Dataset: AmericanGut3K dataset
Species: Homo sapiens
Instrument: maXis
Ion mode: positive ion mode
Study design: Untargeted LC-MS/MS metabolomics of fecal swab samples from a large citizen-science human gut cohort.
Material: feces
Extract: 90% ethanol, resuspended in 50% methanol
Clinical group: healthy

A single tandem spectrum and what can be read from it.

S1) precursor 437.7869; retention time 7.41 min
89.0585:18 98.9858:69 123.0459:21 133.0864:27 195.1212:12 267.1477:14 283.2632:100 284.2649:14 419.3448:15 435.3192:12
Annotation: Low-mass fragments fit 89.0585 C4H9O2+. No confident formula. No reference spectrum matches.
